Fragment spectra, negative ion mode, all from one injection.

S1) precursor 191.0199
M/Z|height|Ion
57.0347|338|
58.9590|641|
61.9883|492|
85.0297|2208|C4H5O2-
87.0088|3005|C3H3O3-
100.9548|521|
102.9489|10000|
111.0088|7964|C5H3O3- (loss of CH4O4)
129.0197|605|C5H5O4- (loss of CH2O3)
145.8648|888|
146.9388|2664|
146.9603|466|
191.0204|1267|C6H7O7- precursor
Best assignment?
Tentatively Citric acid, O=C(O)CC(O)(CC(=O)O)C(=O)O (C6H8O7, [M-H]-). Likely class: Carboxylic acids and derivatives. Confidence 0.55. The spectrum may be mixed. It comes off at 308 s. Collision energy 30.
Possible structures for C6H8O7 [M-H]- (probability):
  Citric acid, O=C(O)CC(O)(CC(=O)O)C(=O)O (55%)
  something else (45%)

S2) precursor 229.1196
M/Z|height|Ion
56.9814|1522|
59.0138|7910|C2H3O2-
68.0507|5654|C4H6N-
114.0564|1804|C5H8NO2-
116.0719|6445|C5H10NO2-
116.9286|1885|
119.0610|1942|C7H7N2-
124.0646|10000|C6H8N2O-•
142.0515|7544|C6H8NO3- (loss of C4H9NO)
155.9527|2059|
168.1468|1683|
184.0231|1573|
185.1296|7100|C9H17N2O2- (loss of CO2)
185.9632|2625|
211.1347|1992|
212.1385|3975|
229.1193|6284|C10H17N2O4- precursor
Best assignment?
Ion C10H17N2O4-, likely [M-H]- of C10H18N2O4; structure open. Likely class: Carboxylic acids and derivatives. Confidence 0.85. It comes off at 255 s. Collision energy 30.

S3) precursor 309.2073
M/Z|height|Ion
99.0089|502|C4H3O3-
165.1291|271|
199.8513|737|
209.1544|405|C13H21O2-
247.2069|889|C17H27O- (loss of CH2O3)
265.2176|226|
273.1866|209|
291.1967|10000|C18H27O3- (loss of H2O)
292.1999|302|
309.2085|3667|C18H29O4- precursor
Identity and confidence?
Tentatively the lipid FA 18:3;O2 (C18H30O4, [M-H]-). Confidence 0.50. It comes off at 312 s. Collision energy 30.

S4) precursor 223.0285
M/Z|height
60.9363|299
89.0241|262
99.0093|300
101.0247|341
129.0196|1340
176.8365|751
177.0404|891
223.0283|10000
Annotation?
Fragments with one fitting formula: 129.0196 C5H5O4-, 101.0247 C4H5O3-, 89.0241 C3H5O3-. Possible markers: 89.0241 (lactate). No formula scored well. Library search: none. The spectrum may be mixed. It comes off at 251 s. Collision energy 30.

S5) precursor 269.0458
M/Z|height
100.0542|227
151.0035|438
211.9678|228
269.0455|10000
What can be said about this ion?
Ion C15H9O5-, likely [M-H]- of C15H10O5; structure open. It comes off at 266 s. Collision energy 30.

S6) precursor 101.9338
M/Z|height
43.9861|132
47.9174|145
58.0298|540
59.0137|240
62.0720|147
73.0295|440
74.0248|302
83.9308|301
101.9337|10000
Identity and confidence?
No formula scored well. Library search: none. It comes off at 262 s. Collision energy 30.

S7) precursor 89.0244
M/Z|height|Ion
44.9982|10000|CHO2- (loss of C2H4O)
51.5357|442|
63.5019|439|
86.3051|464|
Best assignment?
Ion formula C3H5O3-; adduct and structure open. A better scan would help confirm this. Confidence 0.98. It comes off at 333 s. Collision energy 30.

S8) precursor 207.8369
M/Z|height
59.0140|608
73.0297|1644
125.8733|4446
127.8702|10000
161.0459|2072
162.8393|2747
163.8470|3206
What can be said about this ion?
Reads as inorganic or metal-containing ion. A better scan would help confirm this. Confidence 0.78. The spectrum may be mixed. It comes off at 336 s. Collision energy 30.

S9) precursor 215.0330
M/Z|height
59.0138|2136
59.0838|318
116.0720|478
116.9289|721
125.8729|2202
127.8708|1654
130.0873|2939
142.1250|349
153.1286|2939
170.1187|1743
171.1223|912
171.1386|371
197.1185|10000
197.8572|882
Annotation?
Best ion formula, uncertain: C6H12ClO6-. This ion alone may not settle the call. Some main peaks are unassigned, so the spectrum may be mixed. The spectrum may be mixed. It comes off at 266 s. Collision energy 30.

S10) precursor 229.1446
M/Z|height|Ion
59.0138|1300|C2H3O2-
100.9339|286|
116.9286|1282|
127.9425|208|
167.1443|1995|C11H19O- (loss of CH2O3)
184.8640|279|
185.9263|224|
211.1340|10000|C12H19O3- (loss of H2O)
229.1446|9380|C12H21O4- precursor
Which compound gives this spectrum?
[M-H]- of C12H22O4; a weak lead is Dodecanedioic acid, O=C(O)CCCCCCCCCCC(=O)O or something close to it. Confidence 0.53. It comes off at 277 s. Collision energy 30.
Possible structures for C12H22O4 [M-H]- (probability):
  Dodecanedioic acid, O=C(O)CCCCCCCCCCC(=O)O (53%)
  something else (47%)

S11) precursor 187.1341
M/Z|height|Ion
59.0138|10000|C2H3O2-
62.0572|379|
97.9469|714|
98.9548|1119|
100.9336|602|
113.9420|915|
125.0975|3940|C8H13O- (loss of C2H6O2)
129.9368|895|
136.1176|406|
142.9439|2050|
187.1331|2478|C10H19O3- precursor
What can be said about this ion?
Ion C10H19O3-, likely [M-H]- of C10H20O3; structure open. Confidence 0.81. It comes off at 289 s. Collision energy 30.
Possible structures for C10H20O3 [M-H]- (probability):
  3-Hydroxydecanoic acid, CCCCCCCC(O)CC(=O)O (20%)
  something else (80%)

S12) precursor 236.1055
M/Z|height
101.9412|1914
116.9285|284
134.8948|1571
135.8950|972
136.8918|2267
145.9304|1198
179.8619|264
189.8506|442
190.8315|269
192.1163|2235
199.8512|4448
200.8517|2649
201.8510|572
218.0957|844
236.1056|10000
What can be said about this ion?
Mass differences fit CO2 to 192.1163. No formula scored well. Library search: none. The spectrum may be mixed. It comes off at 303 s. Collision energy 30.

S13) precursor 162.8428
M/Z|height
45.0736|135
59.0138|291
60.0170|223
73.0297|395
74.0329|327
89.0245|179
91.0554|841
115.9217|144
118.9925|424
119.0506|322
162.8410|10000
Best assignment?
No formula scored well. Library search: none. The spectrum may be mixed. It comes off at 264 s. Collision energy 30.

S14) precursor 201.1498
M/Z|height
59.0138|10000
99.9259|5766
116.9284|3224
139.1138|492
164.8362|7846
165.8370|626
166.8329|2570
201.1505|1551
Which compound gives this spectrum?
Best ion formula, uncertain: C11H21O3-. The spectrum may be mixed. It comes off at 277 s. Collision energy 30.

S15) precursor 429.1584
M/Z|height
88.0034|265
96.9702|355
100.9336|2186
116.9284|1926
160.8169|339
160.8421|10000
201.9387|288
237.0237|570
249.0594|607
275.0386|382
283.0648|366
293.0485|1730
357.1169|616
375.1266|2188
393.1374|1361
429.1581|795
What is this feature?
No formula scored well. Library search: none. The spectrum may be mixed. It comes off at 269 s. Collision energy 30.

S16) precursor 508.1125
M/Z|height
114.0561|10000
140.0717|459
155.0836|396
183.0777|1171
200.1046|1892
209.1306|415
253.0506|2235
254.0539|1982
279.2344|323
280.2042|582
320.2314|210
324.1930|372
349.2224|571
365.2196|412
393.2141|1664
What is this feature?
Best ion formula, uncertain: C30H19O8-. The selected precursor is its M+1 isotope peak. It comes off at 251 s. Collision energy 30.

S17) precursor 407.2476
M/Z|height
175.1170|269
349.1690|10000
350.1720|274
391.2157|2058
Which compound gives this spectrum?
Ranked ion formulas (unconfirmed): C20H39O6S- 0.28. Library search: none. It comes off at 336 s. Collision energy 30.

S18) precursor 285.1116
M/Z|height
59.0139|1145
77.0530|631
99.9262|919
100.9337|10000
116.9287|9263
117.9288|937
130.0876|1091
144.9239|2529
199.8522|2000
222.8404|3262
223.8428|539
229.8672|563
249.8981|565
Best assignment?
Fragments with one fitting formula: 130.0876 C6H12NO2-, 59.0139 C2H3O2-. No formula scored well. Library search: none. It comes off at 334 s. Collision energy 30.

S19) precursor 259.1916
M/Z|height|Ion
59.0138|10000|C2H3O2-
116.9291|2014|
117.9294|621|
118.9271|870|
127.1136|659|C8H15O-
146.9596|1083|
168.8615|1021|
170.8764|1344|
199.1710|2499|C12H23O2- (loss of C2H4O2)
221.8429|2371|
223.8403|1276|
259.1914|2891|C14H27O4- precursor
Identity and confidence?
Best ion formula, uncertain: C14H27O4-. Confidence 0.83. It comes off at 288 s. Collision energy 30.

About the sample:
Organism or sample type: Lacticaseibacillus casei
MS platform: Thermo Orbitrap Exploris 120
Treatment: hydrogen peroxide oxidative stress
Method: negative ion mode, reversed phase
Material: bacterial cells
Medium: MRS
Dose: 1.5 mM
Time: 2 hours
Genotype: evolved strain
Title: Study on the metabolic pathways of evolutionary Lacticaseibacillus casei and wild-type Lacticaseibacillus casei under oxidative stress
